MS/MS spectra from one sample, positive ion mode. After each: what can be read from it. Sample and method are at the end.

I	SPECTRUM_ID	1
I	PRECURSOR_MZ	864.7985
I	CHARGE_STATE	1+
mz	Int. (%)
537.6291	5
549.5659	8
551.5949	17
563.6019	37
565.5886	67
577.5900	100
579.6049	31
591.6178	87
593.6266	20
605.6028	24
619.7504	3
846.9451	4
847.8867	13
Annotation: Tentative composition C54H106NO6+. Elutes at 1720 s.

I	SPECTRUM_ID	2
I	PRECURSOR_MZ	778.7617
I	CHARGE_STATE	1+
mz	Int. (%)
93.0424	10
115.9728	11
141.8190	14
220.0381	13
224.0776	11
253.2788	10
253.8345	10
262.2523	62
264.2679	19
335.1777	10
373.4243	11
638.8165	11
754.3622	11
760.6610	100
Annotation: Tentative composition C50H100NO4+. A better scan would help confirm this. Elutes at 1720 s.

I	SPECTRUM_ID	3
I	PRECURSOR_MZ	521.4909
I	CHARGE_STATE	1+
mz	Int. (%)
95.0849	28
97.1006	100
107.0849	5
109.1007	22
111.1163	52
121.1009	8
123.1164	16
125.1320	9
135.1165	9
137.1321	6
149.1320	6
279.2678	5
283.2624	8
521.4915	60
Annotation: Tentative formulas, best first: C34H65O3+, score 0.90. If C34H65O3+: fragments: 283.2624 C18H35O2+, 279.2678 C19H35O+, 149.1320 C11H17+, 137.1321 C10H17+, 135.1165 C10H15+, 125.1320 C9H17+, 123.1164 C9H15+, 121.1009 C9H13+, 111.1163 C8H15+, 109.1007 C8H13+, 107.0849 C8H11+, 97.1006 C7H13+, 95.0849 C7H11+. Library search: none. Elutes at 1721 s.

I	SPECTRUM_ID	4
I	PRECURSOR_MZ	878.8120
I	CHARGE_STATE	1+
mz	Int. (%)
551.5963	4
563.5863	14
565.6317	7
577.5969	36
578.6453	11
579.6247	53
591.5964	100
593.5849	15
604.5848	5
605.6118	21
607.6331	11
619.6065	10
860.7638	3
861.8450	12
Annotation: Tentative composition C55H108NO6+. A better scan would help confirm this. Elutes at 1722 s.

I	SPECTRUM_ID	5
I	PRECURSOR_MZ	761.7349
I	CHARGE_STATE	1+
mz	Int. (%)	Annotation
95.0850	87	C7H11+
97.1007	100	C7H13+
109.1007	73	C8H13+
111.1164	78	C8H15+
121.1010	14	C9H13+
123.1166	51	C9H15+
125.1320	17	C9H17+
135.1163	15	C10H15+
137.1325	30	C10H17+
149.1323	13	C11H17+
151.1476	10	C11H19+
165.1639	10	C12H21+
184.0717	11
495.3429	13
Annotation: Tentative composition C50H97O4+. Elutes at 1722 s.

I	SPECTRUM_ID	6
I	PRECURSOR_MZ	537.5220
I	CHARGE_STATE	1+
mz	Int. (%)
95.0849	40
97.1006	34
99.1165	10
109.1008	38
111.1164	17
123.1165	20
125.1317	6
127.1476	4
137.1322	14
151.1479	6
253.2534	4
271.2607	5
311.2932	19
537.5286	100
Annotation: Tentative formulas, best first: C35H69O3+, score 0.85. Top candidate: [M+H]+ of C35H68O3. If C35H69O3+: peaks explained: 311.2932 C20H39O2+, 151.1479 C11H19+, 137.1322 C10H17+, 127.1476 C9H19+, 125.1317 C9H17+, 123.1165 C9H15+, 111.1164 C8H15+, 109.1008 C8H13+, 99.1165 C7H15+, 97.1006 C7H13+, 95.0849 C7H11+. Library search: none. Elutes at 1722 s.

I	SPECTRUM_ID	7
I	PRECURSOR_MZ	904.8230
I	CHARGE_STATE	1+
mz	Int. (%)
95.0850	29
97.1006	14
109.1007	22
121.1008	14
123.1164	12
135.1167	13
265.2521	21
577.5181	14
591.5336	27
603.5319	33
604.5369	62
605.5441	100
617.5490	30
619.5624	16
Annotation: Tentative composition C57H108NO6+. What was isolated is the M+2 isotope of that ion. Confidence 0.64. Elutes at 1723 s.

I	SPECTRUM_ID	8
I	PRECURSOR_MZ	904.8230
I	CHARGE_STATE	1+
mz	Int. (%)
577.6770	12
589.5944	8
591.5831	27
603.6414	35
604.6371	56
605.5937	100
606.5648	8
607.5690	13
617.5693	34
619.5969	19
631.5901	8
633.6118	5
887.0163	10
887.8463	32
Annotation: Tentative composition C57H108NO6+. What was isolated is the M+2 isotope of that ion. Elutes at 1723 s.

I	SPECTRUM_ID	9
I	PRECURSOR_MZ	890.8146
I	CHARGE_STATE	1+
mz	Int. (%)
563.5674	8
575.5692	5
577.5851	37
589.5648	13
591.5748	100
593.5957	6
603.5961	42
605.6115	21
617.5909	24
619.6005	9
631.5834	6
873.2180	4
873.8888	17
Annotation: Tentative composition C56H108NO6+. A better scan would help confirm this. Elutes at 1724 s.

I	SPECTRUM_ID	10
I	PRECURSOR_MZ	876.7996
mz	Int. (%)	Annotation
563.6320	3
575.6166	9
577.5900	100	C39H77O2+
579.5964	7
591.6500	6
603.5752	57
605.5832	4	C40H77O3+
858.7082	4
859.8282	13
Annotation: C55H106NO6+; most likely C55H102O6 as [M+NH4]+. No structure assigned. A better scan would help confirm this. Confidence 0.76. Elutes at 1724 s.

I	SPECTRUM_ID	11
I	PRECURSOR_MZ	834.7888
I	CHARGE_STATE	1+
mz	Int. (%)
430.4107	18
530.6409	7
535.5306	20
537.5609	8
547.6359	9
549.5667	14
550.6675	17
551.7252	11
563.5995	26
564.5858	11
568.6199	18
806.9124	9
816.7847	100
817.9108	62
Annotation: C53H104NO5+; most likely C53H103NO5 as [M+H]+. No structure assigned. Elutes at 1724 s.

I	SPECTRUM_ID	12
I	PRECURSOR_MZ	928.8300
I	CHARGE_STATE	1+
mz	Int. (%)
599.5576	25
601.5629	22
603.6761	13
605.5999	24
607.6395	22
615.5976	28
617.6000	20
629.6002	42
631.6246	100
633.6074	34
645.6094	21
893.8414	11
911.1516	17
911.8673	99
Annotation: The ion is C59H110NO6+. Elutes at 1725 s.

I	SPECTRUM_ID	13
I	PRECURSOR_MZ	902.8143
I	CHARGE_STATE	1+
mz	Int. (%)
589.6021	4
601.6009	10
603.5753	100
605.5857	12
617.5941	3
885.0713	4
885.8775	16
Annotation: Tentative composition C57H108NO6+. A better scan would help confirm this. Elutes at 1726 s.

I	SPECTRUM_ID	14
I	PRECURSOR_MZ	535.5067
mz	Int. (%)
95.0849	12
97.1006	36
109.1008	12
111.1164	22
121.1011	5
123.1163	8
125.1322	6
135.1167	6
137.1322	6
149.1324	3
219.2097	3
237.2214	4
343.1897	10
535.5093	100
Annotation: Tentative formulas, best first: C35H67O3+, score 0.77. If C35H67O3+: peaks explained: 237.2214 C16H29O+, 219.2097 C16H27+, 149.1324 C11H17+, 137.1322 C10H17+, 135.1167 C10H15+, 125.1322 C9H17+, 123.1163 C9H15+, 121.1011 C9H13+, 111.1164 C8H15+, 109.1008 C8H13+, 97.1006 C7H13+, 95.0849 C7H11+. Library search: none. Elutes at 1727 s.

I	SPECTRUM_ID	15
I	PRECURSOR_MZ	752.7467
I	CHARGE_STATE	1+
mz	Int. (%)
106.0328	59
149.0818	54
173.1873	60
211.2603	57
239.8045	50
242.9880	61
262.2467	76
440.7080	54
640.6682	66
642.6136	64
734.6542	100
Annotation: Tentative composition C48H98NO4+. A better scan would help confirm this. Elutes at 1727 s.

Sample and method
Source given for the study: soil microbial community
Mass spectrometer: LTQ Orbitrap Velos Pro
Method: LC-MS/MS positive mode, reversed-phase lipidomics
Material: arid grassland soil
Time: 0 min after wet-up
Treatment: dry soil, no rewetting
Dataset: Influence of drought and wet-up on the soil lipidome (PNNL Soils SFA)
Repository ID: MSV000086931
